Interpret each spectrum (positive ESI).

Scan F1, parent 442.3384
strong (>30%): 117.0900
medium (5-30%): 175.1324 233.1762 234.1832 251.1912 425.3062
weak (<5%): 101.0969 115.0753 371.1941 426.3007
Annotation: Likely PPG (7), CC(O)COC(C)COC(C)COC(C)COC(C)COC(C)COC(C)CO (C21H44O8, [M+NH4]+). Confidence 0.72. RT 192 s.
Annotated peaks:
- 175.1324: C9H19O3+
- 117.0900: C6H13O2+
- 115.0753: C6H11O2+
- 101.0969: C6H13O+
Chance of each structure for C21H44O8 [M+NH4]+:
- 0.72 PPG (7), CC(O)COC(C)COC(C)COC(C)COC(C)COC(C)COC(C)CO
- 0.04 CC(O)COCC(C)OCC(C)OCC(C)OCC(C)OCC(C)OCC(C)O
- 0.24 not listed

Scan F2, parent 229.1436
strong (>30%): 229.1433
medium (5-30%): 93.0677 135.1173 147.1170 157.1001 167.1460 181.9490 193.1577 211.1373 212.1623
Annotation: Tentative composition C12H21O4+. RT 183 s.

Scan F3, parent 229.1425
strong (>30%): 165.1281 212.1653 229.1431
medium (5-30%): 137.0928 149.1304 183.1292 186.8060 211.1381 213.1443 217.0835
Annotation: Tentative composition C12H21O4+. A better scan would help confirm this. Much of the strong signal is not assigned to this ion. RT 181 s.

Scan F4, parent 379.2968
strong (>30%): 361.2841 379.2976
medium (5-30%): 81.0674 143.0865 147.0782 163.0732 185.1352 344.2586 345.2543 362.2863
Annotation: Tentative composition C22H39N2O3+. A better scan would help confirm this. Confidence 0.65. RT 196 s.
Annotated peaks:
- 379.2976: C22H39N2O3+ (precursor)
- 361.2841: C22H37N2O2+ loss of H2O
- 345.2543: C21H33N2O2+ loss of CH6O
- 344.2586: C22H34NO2+ loss of H2O + NH3
- 143.0865: C11H11+

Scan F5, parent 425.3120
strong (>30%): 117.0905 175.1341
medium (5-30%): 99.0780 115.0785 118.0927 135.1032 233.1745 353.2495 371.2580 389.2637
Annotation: Likely PPG (7), CC(O)COC(C)COC(C)COC(C)COC(C)COC(C)COC(C)CO (C21H44O8, [M+H]+). Confidence 0.83. RT 190 s.
Annotated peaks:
- 233.1745: C12H25O4+
- 117.0905: C6H13O2+
Chance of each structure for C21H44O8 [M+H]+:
- 0.83 PPG (7), CC(O)COC(C)COC(C)COC(C)COC(C)COC(C)COC(C)CO
- 0.17 not listed

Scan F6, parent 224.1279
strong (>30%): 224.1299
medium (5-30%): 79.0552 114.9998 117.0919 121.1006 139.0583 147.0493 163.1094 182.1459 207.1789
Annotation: Low-mass fragments fit 121.1006 C9H13+, 117.0919 C6H13O2+, 79.0552 C6H7+. No formula scored well. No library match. RT 177 s.

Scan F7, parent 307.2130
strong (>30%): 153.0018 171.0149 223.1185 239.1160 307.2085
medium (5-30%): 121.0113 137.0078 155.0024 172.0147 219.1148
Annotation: No formula scored well. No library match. RT 178 s.

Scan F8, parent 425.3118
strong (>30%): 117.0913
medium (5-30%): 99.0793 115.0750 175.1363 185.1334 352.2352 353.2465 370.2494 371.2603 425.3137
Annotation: [M+H]+ of C21H44O8; best candidate, uncertain: PPG (7), CC(O)COC(C)COC(C)COC(C)COC(C)COC(C)COC(C)CO. Confidence 0.52. RT 192 s.
Annotated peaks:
- 425.3137: C21H45O8+ (precursor)
- 185.1334: C14H17+
- 117.0913: C6H13O2+
- 115.0750: C6H11O2+
Chance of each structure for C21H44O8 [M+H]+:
- 0.52 PPG (7), CC(O)COC(C)COC(C)COC(C)COC(C)COC(C)COC(C)CO
- 0.14 CC(O)COCC(C)OCC(C)OCC(C)OCC(C)OCC(C)OCC(C)O
- 0.34 not listed

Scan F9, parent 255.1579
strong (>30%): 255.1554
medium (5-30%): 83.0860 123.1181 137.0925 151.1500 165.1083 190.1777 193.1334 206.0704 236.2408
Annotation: Low-mass fragments fit 83.0860 C6H11+. No formula scored well. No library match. RT 178 s.

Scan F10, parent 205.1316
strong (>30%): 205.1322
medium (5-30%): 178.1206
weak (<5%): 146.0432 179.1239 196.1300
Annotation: The ion is C10H18N2NaO+. A better scan would help confirm this. Confidence 0.93. RT 172 s.
Annotated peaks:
- 205.1322: C10H18N2NaO+ (precursor)
- 178.1206: C9H17NNaO+ loss of HCN

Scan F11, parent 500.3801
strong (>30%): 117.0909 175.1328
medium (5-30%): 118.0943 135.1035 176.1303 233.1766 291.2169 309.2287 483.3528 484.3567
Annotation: [M+NH4]+ of C24H50O9; probably PPG (8), CC(O)COC(C)COC(C)COC(C)COC(C)COC(C)COC(C)COC(C)CO or a near isomer. Likely class: Organooxygen compounds. Confidence 0.88. RT 204 s.
Annotated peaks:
- 483.3528: C24H51O9+ loss of NH3
- 309.2287: C15H33O6+
- 233.1766: C15H23NO+•
- 175.1328: C9H19O3+
- 117.0909: C6H13O2+
Chance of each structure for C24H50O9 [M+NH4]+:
- 0.43 PPG (8), CC(O)COC(C)COC(C)COC(C)COC(C)COC(C)COC(C)COC(C)CO
- 0.08 CC(O)COC(C)COC(C)COC(C)COCC(C)OCC(C)OCC(C)OCC(C)O
- 0.04 OCCCOCCCOCCCOCCCOCCCOCCCOCCCOCCCO
- 0.45 not listed

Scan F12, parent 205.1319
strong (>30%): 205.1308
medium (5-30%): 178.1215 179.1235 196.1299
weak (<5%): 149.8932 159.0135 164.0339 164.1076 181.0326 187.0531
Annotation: The ion is C10H18N2NaO+. A better scan would help confirm this. RT 170 s.

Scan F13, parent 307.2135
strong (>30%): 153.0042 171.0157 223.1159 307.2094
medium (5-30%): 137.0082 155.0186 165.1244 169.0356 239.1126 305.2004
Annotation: No formula scored well. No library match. RT 177 s.

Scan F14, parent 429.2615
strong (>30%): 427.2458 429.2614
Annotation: The ion is C24H38NaO5+. Another ion of the same compound would help confirm this. RT 202 s.

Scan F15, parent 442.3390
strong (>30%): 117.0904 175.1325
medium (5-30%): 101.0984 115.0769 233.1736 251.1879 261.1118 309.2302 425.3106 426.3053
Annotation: Likely PPG (7), CC(O)COC(C)COC(C)COC(C)COC(C)COC(C)COC(C)CO (C21H44O8, [M+NH4]+). Confidence 0.73. RT 191 s.
Annotated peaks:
- 426.3053: C20H44NO8+ loss of CH4
- 425.3106: C21H45O8+ loss of NH3
- 233.1736: C12H25O4+
- 175.1325: C9H19O3+
- 117.0904: C6H13O2+
Chance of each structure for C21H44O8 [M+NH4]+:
- 0.73 PPG (7), CC(O)COC(C)COC(C)COC(C)COC(C)COC(C)COC(C)CO
- 0.04 CC(O)COCC(C)OCC(C)OCC(C)OCC(C)OCC(C)OCC(C)O
- 0.23 not listed

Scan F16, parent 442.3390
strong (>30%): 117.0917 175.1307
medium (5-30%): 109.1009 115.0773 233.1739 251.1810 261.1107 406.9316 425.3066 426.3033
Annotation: [M+NH4]+ of C21H44O8; a weak lead is PPG (7), CC(O)COC(C)COC(C)COC(C)COC(C)COC(C)COC(C)CO or something close to it. RT 193 s.

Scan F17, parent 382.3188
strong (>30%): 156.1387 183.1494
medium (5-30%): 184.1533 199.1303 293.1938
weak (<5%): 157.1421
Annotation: Tentative composition C20H40N5O2+. Another ion of the same compound would help confirm this. Confidence 0.74. RT 173 s.
Annotated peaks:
- 183.1494: C10H19N2O+
- 156.1387: C9H18NO+

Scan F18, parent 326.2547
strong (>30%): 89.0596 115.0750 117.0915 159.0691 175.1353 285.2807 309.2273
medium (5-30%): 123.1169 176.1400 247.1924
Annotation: Mass differences fit NH3 to 309.2273. Low-mass fragments fit 123.1169 C9H15+, 117.0915 C6H13O2+, 89.0596 C4H9O2+. No formula scored well. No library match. RT 170 s.

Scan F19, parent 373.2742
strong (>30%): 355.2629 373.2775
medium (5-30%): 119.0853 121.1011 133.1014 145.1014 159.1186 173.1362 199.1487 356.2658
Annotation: Mass differences fit H2O to 355.2629. Low-mass fragments fit 145.1014 C11H13+, 133.1014 C10H13+, 121.1011 C9H13+, 119.0853 C9H11+. No formula scored well. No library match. RT 190 s.

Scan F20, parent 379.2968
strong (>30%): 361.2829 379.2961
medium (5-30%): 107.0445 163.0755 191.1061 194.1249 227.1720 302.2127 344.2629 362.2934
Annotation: Tentative composition C22H39N2O3+. A better scan would help confirm this. Confidence 0.56. RT 197 s.
Annotated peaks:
- 379.2961: C22H39N2O3+ (precursor)
- 362.2934: C22H38N2O2+•
- 361.2829: C22H37N2O2+ loss of H2O
- 302.2127: C19H28NO2+ loss of C3H11NO
- 191.1061: C12H15O2+
- 163.0755: C10H11O2+
- 107.0445: C2H7N2O3+

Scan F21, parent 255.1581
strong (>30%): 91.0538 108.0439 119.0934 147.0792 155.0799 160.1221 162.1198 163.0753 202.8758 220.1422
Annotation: Low-mass fragments fit 91.0538 C7H7+. No formula scored well. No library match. RT 175 s.

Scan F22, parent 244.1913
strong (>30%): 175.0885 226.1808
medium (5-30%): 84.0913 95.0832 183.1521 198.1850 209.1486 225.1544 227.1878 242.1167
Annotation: C13H26NO3+; most likely C13H25NO3 as [M+H]+. No structure assigned. Confidence 0.83. RT 193 s.
Annotated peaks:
- 226.1808: C13H24NO2+ loss of H2O
- 198.1850: C12H24NO+ loss of CH2O2

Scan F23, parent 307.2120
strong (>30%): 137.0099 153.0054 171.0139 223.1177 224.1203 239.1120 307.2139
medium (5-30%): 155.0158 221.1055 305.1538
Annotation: No formula scored well. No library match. RT 179 s.

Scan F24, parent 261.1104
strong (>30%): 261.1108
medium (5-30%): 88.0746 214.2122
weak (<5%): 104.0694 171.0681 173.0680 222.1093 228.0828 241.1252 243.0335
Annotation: Tentative composition C13H18NaO4+. A better scan would help confirm this. RT 188 s.

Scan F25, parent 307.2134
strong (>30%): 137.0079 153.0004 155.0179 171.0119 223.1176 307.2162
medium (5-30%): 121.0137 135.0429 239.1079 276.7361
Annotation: No formula scored well. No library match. RT 176 s.

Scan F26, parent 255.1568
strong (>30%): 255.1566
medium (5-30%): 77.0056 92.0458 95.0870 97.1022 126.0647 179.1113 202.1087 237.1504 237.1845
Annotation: Low-mass fragments fit 97.1022 C7H13+. No formula scored well. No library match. RT 177 s.

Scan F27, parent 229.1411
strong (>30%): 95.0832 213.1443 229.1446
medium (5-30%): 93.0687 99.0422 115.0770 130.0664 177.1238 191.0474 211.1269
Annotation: Possibly a dimer of the ion at 115.0770. No formula scored well. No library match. RT 177 s.

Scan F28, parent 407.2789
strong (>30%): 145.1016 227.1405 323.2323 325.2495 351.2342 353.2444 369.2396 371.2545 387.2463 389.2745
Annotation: The ion is C24H39O5+. A better scan would help confirm this. Much of the strong signal is not assigned to this ion. RT 186 s.

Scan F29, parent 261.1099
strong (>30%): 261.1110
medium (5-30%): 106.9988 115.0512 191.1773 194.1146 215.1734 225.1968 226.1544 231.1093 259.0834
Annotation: Tentative composition C13H18NaO4+. A better scan would help confirm this. RT 186 s.

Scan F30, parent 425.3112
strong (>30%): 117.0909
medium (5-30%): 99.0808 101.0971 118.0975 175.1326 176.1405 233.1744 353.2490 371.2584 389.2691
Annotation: [M+H]+ of C21H44O8; best candidate, uncertain: PPG (7), CC(O)COC(C)COC(C)COC(C)COC(C)COC(C)COC(C)CO. Likely class: Organooxygen compounds. Confidence 0.62. RT 191 s.
Annotated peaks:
- 233.1744: C12H25O4+
- 175.1326: C9H19O3+
- 117.0909: C6H13O2+
- 101.0971: C6H13O+
- 99.0808: C6H11O+
Chance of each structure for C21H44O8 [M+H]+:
- 0.62 PPG (7), CC(O)COC(C)COC(C)COC(C)COC(C)COC(C)COC(C)CO
- 0.07 CC(O)COCC(C)OCC(C)OCC(C)OCC(C)OCC(C)OCC(C)O
- 0.06 OCCCOCCCOCCCOCCCOCCCOCCCOCCCO
- 0.25 not listed

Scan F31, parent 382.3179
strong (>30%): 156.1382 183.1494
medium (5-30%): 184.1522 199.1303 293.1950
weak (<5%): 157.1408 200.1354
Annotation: Tentative composition C20H40N5O2+. Another ion of the same compound would help confirm this. Confidence 0.88. RT 174 s.
Annotated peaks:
- 183.1494: C10H19N2O+
- 156.1382: C9H18NO+

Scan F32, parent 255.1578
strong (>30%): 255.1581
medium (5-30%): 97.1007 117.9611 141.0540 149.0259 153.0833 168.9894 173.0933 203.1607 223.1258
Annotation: Tentative composition C14H23O4+. A better scan would help confirm this. RT 181 s.

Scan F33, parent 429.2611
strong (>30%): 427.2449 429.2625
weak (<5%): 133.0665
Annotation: Tentative composition C24H38NaO5+. Another ion of the same compound would help confirm this. RT 203 s.

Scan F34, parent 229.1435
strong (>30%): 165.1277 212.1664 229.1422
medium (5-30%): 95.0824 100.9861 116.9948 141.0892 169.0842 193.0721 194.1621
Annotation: Tentative composition C12H21O4+. A better scan would help confirm this. Much of the strong signal is not assigned to this ion. RT 180 s.

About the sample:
Mass spectrometer: maXis
Study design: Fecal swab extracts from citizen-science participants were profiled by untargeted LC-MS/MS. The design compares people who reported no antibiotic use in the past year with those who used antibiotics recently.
Method: RP C18 LC-MS/MS positive, maXis qTOF
Run type: blank
Study: AMG 500 antibiotics 09222016
Accession: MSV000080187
